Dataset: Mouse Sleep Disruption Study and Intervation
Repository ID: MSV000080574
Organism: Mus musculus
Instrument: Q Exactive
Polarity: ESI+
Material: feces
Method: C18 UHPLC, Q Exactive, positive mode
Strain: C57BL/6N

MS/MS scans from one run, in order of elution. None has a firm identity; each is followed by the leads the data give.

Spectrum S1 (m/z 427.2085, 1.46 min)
dominant, 70-100%:
343.1657 [C19H23N2O4+ (CH8O4 lost)]
major, 30-70%:
86.0965 [C5H12N+]; 120.0808; 373.1765 [C20H25N2O5+ (3 H2O lost)]; 391.1866 [C20H27N2O6+ (2 H2O lost)]
minor, 10-30%:
70.0655 [C4H8N+]; 72.0811 [C4H10N+]; 84.0809 [C5H10N+]; 110.0714; 136.0756 [C8H10NO+]; 164.1072 [C10H14NO+]; 171.0804 [C12H11O+]; 196.0967 [C10H14NO3+]; 198.0917 [C13H12NO+]; 200.1281 [C10H18NO3+]; 264.1225 [C14H18NO4+]; 265.1545 [C14H21N2O3+]; 297.1591 [C18H21N2O2+]; 344.1691; 374.1793; 409.1973 [C20H29N2O7+ (H2O lost)]
trace, 0-10%:
81.0336 [C5H5O+]; 84.0445 [C4H6NO+]; 91.0543 [C7H7+]; 96.0445 [C5H6NO+]; 104.0529; 108.0444 [C6H6NO+]; 121.0841; 129.1022; 166.1228 [C10H16NO+]; 182.1172 [C10H16NO2+]; 187.1077 [C8H15N2O3+]; 230.1176 [C14H16NO2+]; 246.1124 [C14H16NO3+]; 342.1561 [C16H24NO7+ (C4H7NO lost)]; 392.1901
Assignment: Likely formula C20H30N2O8 ([M+H]+, ion C20H31N2O8+). A better scan would help confirm this. (p = 0.71).
Candidates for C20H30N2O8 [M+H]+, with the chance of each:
  CC(C)C(NC(=O)C(Cc1ccccc1)NCC(=O)C(O)C(O)C(O)CO)C(=O)O (in silico) (10%)
  not listed (90%)

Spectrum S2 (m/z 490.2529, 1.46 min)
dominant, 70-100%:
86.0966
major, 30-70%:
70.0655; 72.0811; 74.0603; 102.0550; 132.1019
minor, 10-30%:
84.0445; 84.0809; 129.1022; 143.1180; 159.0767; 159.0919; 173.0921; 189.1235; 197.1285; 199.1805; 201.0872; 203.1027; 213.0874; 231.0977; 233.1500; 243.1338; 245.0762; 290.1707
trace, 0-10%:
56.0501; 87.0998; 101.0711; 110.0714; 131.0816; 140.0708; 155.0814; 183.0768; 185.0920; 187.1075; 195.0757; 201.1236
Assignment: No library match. Formula: undetermined. By mass alone: 173.0921 C7H13N2O3+, 159.0919 C10H11N2+, 159.0767 C6H11N2O3+, 140.0708 C7H10NO2+, 131.0816 C5H11N2O2+, 102.0550 C4H8NO2+, 101.0711 C4H9N2O+, 86.0966 C5H12N+, 84.0809 C5H10N+, 84.0445 C4H6NO+, 74.0603 C3H8NO+, 72.0811 C4H10N+, 70.0655 C4H8N+, 56.0501 C3H6N+. Commonly read as 86.0966 (leucine or isoleucine immonium), 84.0445 (glutamate or glutamine fragment), 70.0655 (proline immonium), though other structures fit.

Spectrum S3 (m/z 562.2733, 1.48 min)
dominant, 70-100%:
86.0966 [C5H12N+]; 245.0769 [C9H13N2O6+]
major, 30-70%:
217.0822 [C8H13N2O5+]
minor, 10-30%:
70.0655 [C4H8N+]; 72.0811 [C4H10N+]; 102.0550 [C4H8NO2+]; 181.0608 [C8H9N2O3+]; 185.1649 [C10H21N2O+]; 358.1610 [C15H24N3O7+]
trace, 0-10%:
84.0446 [C4H6NO+]; 84.0809 [C5H10N+]; 87.0998; 110.0714 [C5H8N3+]; 112.0507 [C4H6N3O+]; 129.1023; 159.0764 [C6H11N2O3+]; 187.1079 [C8H15N2O3+]; 199.0718 [C8H11N2O4+]; 205.1187 [C8H17N2O4+]; 213.1598 [C11H21N2O2+]; 246.0804; 330.1659 [C14H24N3O6+]; 359.1642
Assignment: Best ion formula, uncertain: C23H40N5O11+. A better scan would help confirm this. (p = 0.72)
